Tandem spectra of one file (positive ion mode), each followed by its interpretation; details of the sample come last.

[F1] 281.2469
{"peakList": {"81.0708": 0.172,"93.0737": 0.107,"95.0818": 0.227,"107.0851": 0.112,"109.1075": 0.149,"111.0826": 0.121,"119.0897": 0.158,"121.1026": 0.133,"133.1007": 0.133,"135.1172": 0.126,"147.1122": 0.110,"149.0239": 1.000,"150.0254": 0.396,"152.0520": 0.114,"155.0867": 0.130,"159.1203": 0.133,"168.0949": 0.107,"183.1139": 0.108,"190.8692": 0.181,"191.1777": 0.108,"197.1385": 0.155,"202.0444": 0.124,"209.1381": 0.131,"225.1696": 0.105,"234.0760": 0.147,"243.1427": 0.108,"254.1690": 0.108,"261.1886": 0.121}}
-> Best ion formula, uncertain: C18H33O2+. This scan alone may not settle the call. Some main peaks are unassigned, so the spectrum may be mixed. Retention time: 7.8 min.

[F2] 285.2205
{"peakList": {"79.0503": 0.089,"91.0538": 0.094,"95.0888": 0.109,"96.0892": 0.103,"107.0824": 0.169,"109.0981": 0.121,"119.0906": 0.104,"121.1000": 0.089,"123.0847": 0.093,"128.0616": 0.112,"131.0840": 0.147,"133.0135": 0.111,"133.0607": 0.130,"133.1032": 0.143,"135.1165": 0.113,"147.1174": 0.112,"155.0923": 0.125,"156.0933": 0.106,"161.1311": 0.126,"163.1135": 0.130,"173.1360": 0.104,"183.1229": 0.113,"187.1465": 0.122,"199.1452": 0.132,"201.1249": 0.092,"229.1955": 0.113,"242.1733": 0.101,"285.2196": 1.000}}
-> Best ion formula, uncertain: C20H29O+. Retention time: 7.9 min.

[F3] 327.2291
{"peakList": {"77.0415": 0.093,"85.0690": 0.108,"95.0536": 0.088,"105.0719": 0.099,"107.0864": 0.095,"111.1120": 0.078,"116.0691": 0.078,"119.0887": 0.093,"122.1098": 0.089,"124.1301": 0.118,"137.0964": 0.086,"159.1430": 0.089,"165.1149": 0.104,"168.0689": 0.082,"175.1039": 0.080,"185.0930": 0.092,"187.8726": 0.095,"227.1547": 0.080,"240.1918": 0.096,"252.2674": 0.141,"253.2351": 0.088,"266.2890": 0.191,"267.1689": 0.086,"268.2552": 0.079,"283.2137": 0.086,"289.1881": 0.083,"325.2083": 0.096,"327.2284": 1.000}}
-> Ion formula C20H32NaO2+; adduct and structure open. Another ion of the same compound would help confirm this. Retention time: 7.9 min.

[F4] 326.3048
{"peakList": {"266.2830": [1.000, "C18H36N+ (C2H4O2 lost)"],"267.2719": 0.401}}
-> Best ion formula, uncertain: C20H40NO2+. This scan alone may not settle the call. Retention time: 8.0 min.

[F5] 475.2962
{"peakList": {"147.1178": [0.047, "C11H15+"],"251.0464": 1.000,"252.0506": 0.151,"307.1087": [0.994, "C16H20O4P+"],"308.1121": 0.238,"363.1710": [0.820, "C20H28O4P+"],"364.1761": 0.150,"419.2327": [0.073, "C24H36O4P+ (C4H8 lost)"]}}
-> C28H44O4P+; most likely C28H43O4P as [M+H]+. No structure assigned. Likely class: Organic phosphoric acids and derivatives. Retention time: 8.0 min.
Candidates for C28H43O4P [M+H]+, with the chance of each: bis(2,4-ditert-butylphenyl) hydrogen phosphate, CC(C)(C)c1ccc(OP(=O)(O)Oc2ccc(C(C)(C)C)cc2C(C)(C)C)c(C(C)(C)C)c1: 30% | bis(2,6-ditert-butylphenyl) hydrogen phosphate, CC(C)(C)c1cccc(C(C)(C)C)c1OP(=O)(O)Oc1c(C(C)(C)C)cccc1C(C)(C)C: 7% | CC(C)(C)CC(C)(C)c1ccc(OP(=O)(O)Oc2ccc(C(C)(C)CC(C)(C)C)cc2)cc1: 4% | bis(3,5-ditert-butylphenyl) hydrogen phosphate, CC(C)(C)c1cc(OP(=O)(O)Oc2cc(C(C)(C)C)cc(C(C)(C)C)c2)cc(C(C)(C)C)c1: 3% | other: 56%

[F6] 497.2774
{"peakList": {"89.0639": 0.036,"105.0678": 0.032,"115.0752": 0.027,"123.1179": [0.034, "C9H15+"],"136.0606": 0.028,"138.0583": 0.032,"150.1365": 0.025,"183.1349": 0.030,"184.0803": 0.027,"191.0573": 0.024,"223.9247": 0.028,"245.1585": 0.027,"251.0635": 0.026,"301.3470": 0.024,"308.1125": 0.032,"309.1072": 0.025,"314.0909": 0.024,"351.2338": 0.024,"364.1794": 0.041,"365.1731": 0.026,"389.0195": 0.025,"441.2160": [0.243, "C24H35NaO4P+ (C4H8 lost)"],"442.2249": 0.060,"459.2475": 0.028,"459.8099": 0.027,"483.2633": [0.028, "C27H41NaO4P+ (CH2 lost)"],"495.3636": 0.026,"497.2755": [1.000, "C28H43NaO4P+ (precursor)"]}}
-> C28H43NaO4P+; most likely C28H43O4P as [M+Na]+. No structure assigned. Likely class: Organic phosphoric acids and derivatives. Another ion of the same compound would help confirm this. Retention time: 8.0 min.

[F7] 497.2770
{"peakList": {"235.0500": 0.023,"252.0530": 0.014,"308.1119": 0.020,"309.1186": 0.021,"365.1779": 0.027,"385.1476": 0.027,"386.1521": 0.016,"441.2139": [0.299, "C24H35NaO4P+ (C4H8 lost)"],"442.2157": 0.071,"443.2139": 0.022,"497.2764": [1.000, "C28H43NaO4P+ (precursor)"]}}
-> [M+Na]+ of C28H43O4P; best candidate, uncertain: bis(2,4-ditert-butylphenyl) hydrogen phosphate, CC(C)(C)c1ccc(OP(=O)(O)Oc2ccc(C(C)(C)C)cc2C(C)(C)C)c(C(C)(C)C)c1. Another ion of the same compound would help confirm this. Retention time: 8.1 min.

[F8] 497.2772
{"peakList": {"235.0470": [0.023, "C10H13NaO3P+"],"309.1124": 0.013,"385.1486": 0.043,"441.2140": [0.264, "C24H35NaO4P+ (C4H8 lost)"],"442.2158": 0.085,"443.2170": 0.012,"495.3389": 0.012,"497.2774": [1.000, "C28H43NaO4P+ (precursor)"]}}
-> [M+Na]+ of C28H43O4P; best candidate, uncertain: bis(2,4-ditert-butylphenyl) hydrogen phosphate, CC(C)(C)c1ccc(OP(=O)(O)Oc2ccc(C(C)(C)C)cc2C(C)(C)C)c(C(C)(C)C)c1. Another ion of the same compound would help confirm this. Retention time: 8.2 min.

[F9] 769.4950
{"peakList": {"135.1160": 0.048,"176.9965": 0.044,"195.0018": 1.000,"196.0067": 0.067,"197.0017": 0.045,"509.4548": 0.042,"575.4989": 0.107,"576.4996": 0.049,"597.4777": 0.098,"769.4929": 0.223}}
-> Best ion formula, uncertain: C40H75NaO10P+. Retention time: 8.2 min.

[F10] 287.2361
{"peakList": {"107.0488": [0.145, "C7H7O+"],"107.0867": [0.259, "C8H11+"],"109.1021": [0.157, "C8H13+"],"119.0851": [0.191, "C9H11+"],"121.1044": 0.125,"123.1377": 0.122,"131.0845": [0.168, "C10H11+"],"133.1017": [0.437, "C10H13+"],"135.0795": [0.778, "C9H11O+"],"136.0846": 0.200,"137.1395": 0.122,"143.0878": 0.129,"145.0990": 0.132,"147.1182": [0.337, "C11H15+"],"151.1126": [0.375, "C10H15O+"],"159.1129": 0.132,"173.1302": 0.141,"175.1118": [0.200, "C12H15O+"],"183.1124": 0.120,"185.1352": 0.118,"187.1108": [0.162, "C13H15O+"],"191.1384": 0.168,"197.1301": 0.121,"203.1386": 0.113,"231.1754": [0.172, "C16H23O+ (C4H8 lost)"],"269.2279": [0.187, "C20H29+ (H2O lost)"],"285.2211": 0.161,"287.2362": [1.000, "C20H31O+ (precursor)"]}}
-> C20H31O+; most likely C20H30O as [M+H]+. No structure assigned. Retention time: 8.2 min.

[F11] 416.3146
{"peakList": {"79.0521": 0.092,"91.0539": [0.093, "C7H7+"],"93.0711": [0.093, "C7H9+"],"95.0865": [0.090, "C7H11+"],"96.0912": 0.079,"97.0693": 0.094,"103.0482": 0.077,"107.0517": 0.150,"108.0821": [0.076, "C7H10N+"],"109.0992": 0.068,"120.0813": [1.000, "C8H10N+"],"121.0850": 0.384,"121.1005": [0.104, "C9H13+"],"127.0885": 0.093,"131.0516": 0.110,"136.0662": 0.067,"144.0805": [0.082, "C10H10N+"],"145.1011": [0.070, "C11H13+"],"149.0591": [0.130, "C9H9O2+"],"155.0723": 0.069,"161.1326": [0.067, "C12H17+"],"163.1498": [0.080, "C12H19+"],"166.0850": [0.438, "C9H12NO2+"],"167.0944": 0.070,"177.1708": 0.121,"233.2768": 0.067,"320.8198": 0.070,"416.3199": [0.069, "C26H42NO3+ (precursor)"]}}
-> C26H42NO3+; most likely C26H41NO3 as [M+H]+. No structure assigned. Retention time: 8.4 min.

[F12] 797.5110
{"peakList": {"83.0844": [0.090, "C6H11+"],"85.1019": [0.060, "C6H13+"],"99.0817": [0.062, "C6H11O+"],"108.9083": 0.062,"123.1168": [0.099, "C9H15+"],"151.1479": [0.071, "C11H19+"],"153.0856": 0.061,"181.1255": 0.060,"221.2266": [0.081, "C16H29+"],"225.2323": 0.069,"226.2238": 0.077,"239.2327": 0.127,"295.2600": [0.080, "C19H35O2+"],"313.2693": 0.088,"352.2625": 0.060,"360.1799": 0.056,"371.1069": 0.057,"373.3031": 0.061,"467.2690": 0.057,"471.1873": 0.071,"473.1525": 0.062,"521.3825": 0.061,"537.2925": 0.057,"537.4839": 1.000,"538.4877": 0.523,"539.4865": 0.087,"659.2613": 0.063,"795.5724": 0.065}}
-> A weak lead: PI 31:0, C40H77O13P, [M+H]+. Retention time: 8.4 min.

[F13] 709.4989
{"peakList": {"81.0690": [0.080, "C6H9+"],"95.0843": [0.068, "C7H11+"],"97.1020": [0.066, "C7H13+"],"109.1016": [0.184, "C8H13+"],"111.1182": [0.060, "C8H15+"],"123.1133": 0.056,"125.1375": 0.069,"138.1400": 0.063,"148.9357": 0.065,"150.0975": 0.056,"207.2102": [0.065, "C15H27+"],"222.2205": 0.065,"263.1376": 0.061,"266.1819": 0.058,"299.2556": [0.073, "C18H35O3+"],"313.2731": [0.107, "C19H37O3+"],"325.2283": 0.059,"343.2058": 0.061,"351.2504": [0.086, "C21H35O4+"],"380.2777": 0.057,"389.3017": 0.059,"409.1746": 0.056,"414.2727": 0.057,"435.3042": 0.077,"454.3446": 0.056,"535.4760": [0.110, "C34H63O4+"],"537.4849": 1.000,"538.4932": 0.392}}
-> C37H74O10P+; most likely C37H73O10P as [M+H]+. No structure assigned. Retention time: 8.7 min.

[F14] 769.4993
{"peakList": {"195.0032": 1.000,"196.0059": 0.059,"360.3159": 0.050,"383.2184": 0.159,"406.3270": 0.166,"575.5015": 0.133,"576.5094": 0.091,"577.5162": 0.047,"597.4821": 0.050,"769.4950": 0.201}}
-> C40H75NaO10P+; most likely C40H75O10P as [M+Na]+. No structure assigned. Retention time: 8.7 min.

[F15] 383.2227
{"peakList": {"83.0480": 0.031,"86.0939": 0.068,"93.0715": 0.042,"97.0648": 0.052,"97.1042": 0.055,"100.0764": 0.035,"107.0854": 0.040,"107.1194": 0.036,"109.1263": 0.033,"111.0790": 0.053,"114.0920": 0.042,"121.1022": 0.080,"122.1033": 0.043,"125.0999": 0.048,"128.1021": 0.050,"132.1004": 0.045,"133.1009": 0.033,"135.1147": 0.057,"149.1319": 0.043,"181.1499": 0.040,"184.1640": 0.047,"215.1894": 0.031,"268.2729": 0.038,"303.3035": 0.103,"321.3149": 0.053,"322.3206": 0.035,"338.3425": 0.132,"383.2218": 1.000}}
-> By mass alone: 121.1022 C9H13+, 93.0715 C7H9+. Retention time: 8.8 min.

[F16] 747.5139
{"peakList": {"95.0849": [0.049, "C7H11+"],"109.1022": [0.090, "C8H13+"],"111.0830": 0.048,"111.1184": [0.041, "C8H15+"],"121.1012": [0.067, "C9H13+"],"123.1168": [0.043, "C9H15+"],"135.1156": [0.078, "C10H15+"],"149.1307": [0.055, "C11H17+"],"163.1489": [0.043, "C12H19+"],"219.2074": 0.047,"237.2198": [0.095, "C16H29O+"],"247.2413": [0.061, "C18H31+"],"265.2497": [0.070, "C18H33O+"],"311.2605": [0.086, "C19H35O3+"],"575.5021": 1.000,"576.5059": 0.422,"577.5098": 0.106}}
-> Best ion formula, uncertain: C40H76O10P+. Retention time: 9.0 min.

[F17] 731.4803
{"peakList": {"95.0861": [0.062, "C7H11+"],"97.0621": [0.045, "C4H10NaO+"],"109.0984": 0.053,"111.1141": 0.046,"162.9012": 0.043,"176.9944": 0.080,"195.0029": [1.000, "C3H9NaO6P+"],"195.0443": [0.050, "C13H7O2+"],"196.0089": 0.047,"211.1465": 0.043,"305.7869": 0.046,"332.2779": 0.064,"351.2561": [0.067, "C21H35O4+"],"375.2722": 0.043,"381.3149": 0.050,"393.1154": 0.044,"401.1606": 0.045,"415.2228": [0.043, "C19H37NaO6P+"],"477.2302": 0.043,"537.4769": 0.162,"538.4944": 0.061,"559.4607": 0.074,"561.4802": 0.061,"562.4897": 0.062,"563.5044": 0.047,"591.5430": 0.092,"592.5261": 0.057,"731.4833": [0.146, "C37H73NaO10P+ (precursor)"]}}
-> C37H73NaO10P+; most likely C37H73O10P as [M+Na]+. No structure assigned. Retention time: 9.0 min.

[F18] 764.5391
{"peakList": {"95.1020": 0.051,"111.1162": [0.052, "C8H15+"],"121.0994": [0.074, "C9H13+"],"135.1204": 0.093,"135.1427": 0.051,"149.1326": [0.111, "C11H17+"],"151.1587": 0.057,"152.1599": 0.063,"155.1437": [0.056, "C10H19O+"],"167.1331": 0.067,"179.1807": [0.058, "C13H23+"],"191.1837": 0.057,"195.0049": [0.149, "C5H8O6P+"],"219.2108": [0.050, "C16H27+"],"237.2231": [0.067, "C16H29O+"],"266.2556": 0.079,"287.2140": 0.051,"311.2533": 0.115,"339.2880": [0.086, "C21H39O3+"],"357.1857": 0.053,"361.9500": 0.060,"406.3195": 0.051,"437.2015": 0.057,"571.7012": 0.051,"575.5016": 1.000,"576.5025": 0.243,"577.5029": 0.156,"578.5159": [0.070, "C36H68NO4+"]}}
-> Best ion formula, uncertain: C40H79NO10P+. Retention time: 9.0 min.

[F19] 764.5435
{"peakList": {"77.0432": 0.044,"83.0950": 0.052,"95.0854": [0.069, "C7H11+"],"97.1001": [0.065, "C7H13+"],"109.1035": 0.054,"111.1204": 0.053,"123.1145": 0.054,"127.0840": 0.046,"135.1155": [0.148, "C10H15+"],"139.1113": [0.047, "C9H15O+"],"143.1420": [0.045, "C9H19O+"],"144.0710": 0.047,"149.1335": [0.044, "C11H17+"],"153.1251": 0.061,"155.0081": 0.044,"177.1589": 0.047,"195.0009": 0.110,"216.0678": [0.046, "C12H10NO3+"],"219.2127": [0.072, "C16H27+"],"265.2524": [0.071, "C18H33O+"],"311.2625": 0.064,"312.2667": [0.082, "C22H34N+"],"325.2356": [0.044, "C19H33O4+"],"339.2790": 0.053,"575.5004": 1.000,"576.5074": [0.443, "C33H71NO4P+"],"577.5000": 0.151,"578.5037": 0.054}}
-> Best ion formula, uncertain: C40H79NO10P+. Retention time: 9.0 min.

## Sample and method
Source given for the study: environmental samples
Instrument: maXis
Preparation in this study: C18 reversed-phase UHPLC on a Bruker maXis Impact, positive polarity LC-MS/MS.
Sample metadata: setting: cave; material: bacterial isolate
Data set: Cave Bacteria Metabolic Profiling
Accession: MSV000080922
